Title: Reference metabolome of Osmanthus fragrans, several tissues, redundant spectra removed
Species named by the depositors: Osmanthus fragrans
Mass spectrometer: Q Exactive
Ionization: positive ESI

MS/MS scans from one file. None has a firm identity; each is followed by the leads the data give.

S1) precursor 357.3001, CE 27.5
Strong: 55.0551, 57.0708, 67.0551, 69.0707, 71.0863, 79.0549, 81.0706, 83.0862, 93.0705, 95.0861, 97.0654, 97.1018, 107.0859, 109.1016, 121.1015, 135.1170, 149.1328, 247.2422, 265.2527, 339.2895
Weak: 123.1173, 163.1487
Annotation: Losses from the precursor: H2O to 339.2895. Tentatively the lipid MG 18:1 (C21H40O4, [M+H]+). Confidence 0.50.

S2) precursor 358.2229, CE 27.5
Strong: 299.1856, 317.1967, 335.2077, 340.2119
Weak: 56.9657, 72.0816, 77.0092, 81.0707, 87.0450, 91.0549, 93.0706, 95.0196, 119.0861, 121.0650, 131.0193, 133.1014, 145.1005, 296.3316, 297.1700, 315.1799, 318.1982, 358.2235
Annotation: Losses from the precursor: H2O to 340.2119. Ion formula probably C18H32NO6+. Confidence 0.83.

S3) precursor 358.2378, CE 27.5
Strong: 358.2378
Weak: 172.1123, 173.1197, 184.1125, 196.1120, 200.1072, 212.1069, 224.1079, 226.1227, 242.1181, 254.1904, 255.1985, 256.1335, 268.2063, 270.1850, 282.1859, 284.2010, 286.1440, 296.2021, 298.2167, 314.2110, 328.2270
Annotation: Losses from the precursor: CH2O to 328.2270, C2H4O2 to 298.2167. Ion C22H32NO3+, likely [M+H]+ of C22H31NO3; structure open. Confidence 0.84.

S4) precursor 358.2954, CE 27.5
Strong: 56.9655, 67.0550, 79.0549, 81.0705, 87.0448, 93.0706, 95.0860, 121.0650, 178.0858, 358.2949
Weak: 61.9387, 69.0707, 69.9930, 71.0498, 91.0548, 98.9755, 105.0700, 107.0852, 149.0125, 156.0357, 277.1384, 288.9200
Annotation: Ion formula probably C20H40NO4+. Confidence 0.79.

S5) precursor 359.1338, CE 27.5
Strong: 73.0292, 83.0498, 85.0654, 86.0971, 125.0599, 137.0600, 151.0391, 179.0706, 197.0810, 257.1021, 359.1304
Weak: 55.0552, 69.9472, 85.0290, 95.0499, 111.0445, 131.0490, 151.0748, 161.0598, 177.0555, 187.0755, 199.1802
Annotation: Losses from the precursor: C6H10O5 to 197.0810, C6H12O6 to 179.0706. Small ions: 86.0971 C5H12N+, 85.0654 C5H9O+, 83.0498 C5H7O+. Often a marker: 86.0971 (leucine or isoleucine immonium); isomers are possible.

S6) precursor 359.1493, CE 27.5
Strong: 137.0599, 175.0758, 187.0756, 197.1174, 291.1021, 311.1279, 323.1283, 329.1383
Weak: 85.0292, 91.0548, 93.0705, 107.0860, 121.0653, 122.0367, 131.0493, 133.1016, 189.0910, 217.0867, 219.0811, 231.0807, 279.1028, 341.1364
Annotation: Losses from the precursor: CH2O to 329.1383, 2 H2O to 323.1283. Tentatively pinoresinol, COc1cc(C2OCC3C(c4ccc(O)c(OC)c4)OCC23)ccc1O or a related isomer (C20H22O6, [M+H]+). Confidence 0.60.

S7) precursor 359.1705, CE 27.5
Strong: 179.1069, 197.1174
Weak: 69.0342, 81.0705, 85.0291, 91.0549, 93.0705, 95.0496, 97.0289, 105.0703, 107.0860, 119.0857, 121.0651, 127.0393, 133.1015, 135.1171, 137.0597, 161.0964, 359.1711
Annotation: Losses from the precursor: C6H10O5 to 197.1174, C6H12O6 to 179.1069. Tentatively CC1(C)CC(OC2OC(CO)C(O)C(O)C2O)CC2(C)OC(=O)C=C12 or a related isomer (C17H26O8, [M+H]+). Confidence 0.60.
Candidates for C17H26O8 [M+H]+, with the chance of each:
- CC1(C)CC(OC2OC(CO)C(O)C(O)C2O)CC2(C)OC(=O)C=C12 (0.60)
- other (0.40)

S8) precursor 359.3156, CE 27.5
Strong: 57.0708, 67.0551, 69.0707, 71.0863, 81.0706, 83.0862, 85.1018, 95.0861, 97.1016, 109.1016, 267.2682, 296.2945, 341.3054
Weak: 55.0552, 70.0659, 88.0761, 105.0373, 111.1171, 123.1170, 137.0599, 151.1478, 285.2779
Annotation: Losses from the precursor: H2O to 341.3054. Probably MG 18:0, C21H42O4, as [M+H]+. Confidence 0.74.

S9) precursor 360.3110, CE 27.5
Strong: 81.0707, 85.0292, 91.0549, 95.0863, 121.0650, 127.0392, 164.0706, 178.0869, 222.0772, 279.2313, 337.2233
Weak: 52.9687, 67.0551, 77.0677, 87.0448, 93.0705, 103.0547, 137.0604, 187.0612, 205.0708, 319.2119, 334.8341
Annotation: Small ions: 127.0392 C6H7O3+, 121.0650 C8H9O+, 91.0549 C7H7+. Often a marker: 91.0549 (benzyl or tropylium); isomers are possible.

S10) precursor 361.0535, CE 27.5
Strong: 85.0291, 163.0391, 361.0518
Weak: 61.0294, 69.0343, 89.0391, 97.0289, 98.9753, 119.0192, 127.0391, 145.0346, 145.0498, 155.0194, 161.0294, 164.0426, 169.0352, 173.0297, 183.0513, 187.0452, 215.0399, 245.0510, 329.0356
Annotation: Small ions: 127.0391 C6H7O3+, 97.0289 C5H5O2+, 85.0291 C4H5O2+.

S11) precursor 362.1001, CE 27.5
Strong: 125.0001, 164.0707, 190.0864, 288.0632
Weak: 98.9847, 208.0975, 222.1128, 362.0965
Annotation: Formula candidates: C14H21NO8P+ 0.37; C19H17NNaO5+ 0.20.

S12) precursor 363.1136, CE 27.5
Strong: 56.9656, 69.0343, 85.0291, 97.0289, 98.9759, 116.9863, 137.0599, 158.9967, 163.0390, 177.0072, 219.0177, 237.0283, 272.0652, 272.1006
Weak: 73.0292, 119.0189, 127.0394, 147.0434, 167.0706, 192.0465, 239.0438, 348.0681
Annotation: Small ions: 127.0394 C6H7O3+, 97.0289 C5H5O2+, 85.0291 C4H5O2+.

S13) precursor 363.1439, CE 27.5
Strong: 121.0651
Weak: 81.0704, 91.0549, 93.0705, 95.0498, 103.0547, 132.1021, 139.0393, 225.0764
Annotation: Tentatively COC(=O)C1=COC(C)C(C=O)C1CC(=O)OCCc1ccc(O)cc1 or a related isomer (C19H22O7, [M+H]+). Confidence 0.51.
Candidates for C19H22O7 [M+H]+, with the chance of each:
- Ligstroside-aglycone, CC=C1C(O)OC=C(C(=O)OC)C1CC(=O)OCCc1ccc(O)cc1 (0.30)
- COC(=O)C1=COC(C)C(C=O)C1CC(=O)OCCc1ccc(O)cc1 (0.09)
- COC(=O)CC1C(C(=O)OCCc2ccc(O)cc2)=COC(C)C1C=O (0.04)
- other (0.57)

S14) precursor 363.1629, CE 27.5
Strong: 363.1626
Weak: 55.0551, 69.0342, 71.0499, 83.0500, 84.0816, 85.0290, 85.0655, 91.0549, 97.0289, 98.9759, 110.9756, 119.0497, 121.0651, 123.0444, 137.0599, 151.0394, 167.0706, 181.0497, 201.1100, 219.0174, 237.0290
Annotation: Losses from the precursor: C6H10O5 to 201.1100. Small ions: 91.0549 C7H7+, 85.0655 C5H9O+, 85.0290 C4H5O2+. Often a marker: 91.0549 (benzyl or tropylium); isomers are possible.

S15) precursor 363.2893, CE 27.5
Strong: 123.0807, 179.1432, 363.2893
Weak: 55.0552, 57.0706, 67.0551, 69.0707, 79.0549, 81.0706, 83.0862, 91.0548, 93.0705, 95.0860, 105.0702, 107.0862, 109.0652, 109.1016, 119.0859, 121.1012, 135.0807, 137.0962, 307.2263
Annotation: Tentatively methyl 11-(3,4-dimethyl-5-pentylfuran-2-yl)undec-10-enoate, CCCCCc1oc(C=CCCCCCCCCC(=O)OC)c(C)c1C or a related isomer (C23H38O3, [M+H]+). Confidence 0.56.
Candidates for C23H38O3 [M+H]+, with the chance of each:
- methyl 11-(3,4-dimethyl-5-pentylfuran-2-yl)undec-10-enoate, CCCCCc1oc(C=CCCCCCCCCC(=O)OC)c(C)c1C (0.56)
- other (0.44)
